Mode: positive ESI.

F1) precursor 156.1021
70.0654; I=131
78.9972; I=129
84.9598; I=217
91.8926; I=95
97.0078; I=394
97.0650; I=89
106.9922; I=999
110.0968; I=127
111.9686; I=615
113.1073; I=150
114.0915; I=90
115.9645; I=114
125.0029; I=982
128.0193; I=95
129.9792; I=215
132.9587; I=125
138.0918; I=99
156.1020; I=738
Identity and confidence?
Ion C8H14NO2+, likely [M+H]+ of C8H13NO2; structure open. Some main peaks are unassigned, so the spectrum may be mixed. tR 0.3 min.

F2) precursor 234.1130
58.9571; I=51
84.9599; I=79
142.1183; I=53
148.0761; I=240 (C9H10NO+ (C4H6O2 lost))
164.8248; I=50
176.0711; I=200 (C10H10NO2+ (C3H6O lost))
202.0878; I=100
208.8237; I=71
234.1127; I=999 (C13H16NO3+ precursor)
Best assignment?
The ion is C13H16NO3+. This scan alone may not settle the call. tR 2.5 min.

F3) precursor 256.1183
51.9208; I=36
84.9599; I=137
87.0443; I=238 (C4H7O2+)
125.1340; I=42
138.0554; I=800
139.0587; I=53
140.0685; I=81
176.9387; I=53
186.9231; I=73
214.9176; I=72
216.9512; I=65
224.0920; I=999 (C11H14NO4+ (CH4O lost))
225.0953; I=178
232.9285; I=141
250.9387; I=92
Which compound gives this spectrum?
Tentative composition C12H18NO5+. Another ion of the same compound would help confirm this. tR 2.6 min.

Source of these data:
Instrument: Q Exactive
Sample: run type: pooled QC
Data set: U19 T1000 Serum Untargeted Metabolomics
MassIVE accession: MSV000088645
